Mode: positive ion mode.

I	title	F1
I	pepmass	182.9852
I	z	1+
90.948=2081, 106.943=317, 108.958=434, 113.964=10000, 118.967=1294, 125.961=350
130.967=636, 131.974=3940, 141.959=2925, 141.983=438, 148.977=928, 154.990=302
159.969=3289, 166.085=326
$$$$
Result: Probably not a sample metabolite as such: iron adduct ion, FeC5H7N2O2+. Eluted at 11.4 min.

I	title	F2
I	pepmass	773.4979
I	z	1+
91.057=724, 105.070=797 <C8H9+>, 107.085=498 <C8H11+>, 109.101=10000 <C8H13+>, 119.086=1465 <C9H11+>, 133.101=774 <C10H13+>
149.045=610 <C5H9O5+>, 149.096=3826 <C10H13O+>, 167.055=1858 <C5H11O6+>, 221.084=800, 225.043=2705, 226.045=807
239.095=4980, 240.095=1804, 295.105=629, 296.105=628, 299.061=2412, 300.063=617
$$$$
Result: Ion formula probably C48H69O8+. Eluted at 11.4 min.

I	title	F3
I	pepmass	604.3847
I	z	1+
87.044=3091 <C4H7O2+>, 121.065=1600 <C8H9O+>, 163.076=906 <C10H11O2+>, 177.127=10000 <C12H17O+>, 207.102=5898 <C12H15O3+>, 219.139=713 <C14H19O2+>
263.164=6138 <C16H23O3+>
$$$$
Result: Likely Cc1cc(CCC(=O)OCCOCCOCCOC(=O)CCc2cc(C)c(O)c(C(C)(C)C)c2)cc(C(C)(C)C)c1O (C34H50O8, [M+NH4]+). Eluted at 11.4 min.
Structure candidates for C34H50O8 [M+NH4]+, most likely first: Cc1cc(CCC(=O)OCCOCCOCCOC(=O)CCc2cc(C)c(O)c(C(C)(C)C)c2)cc(C(C)(C)C)c1O 85% | something else 15%

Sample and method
Source given for the study: environmental samples
Instrument: Q Exactive
Run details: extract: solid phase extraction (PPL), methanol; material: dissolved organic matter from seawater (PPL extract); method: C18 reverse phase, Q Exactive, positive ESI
Study: Lab ETNP 2017 and 2018
Keywords: DOM, marine metabolomes
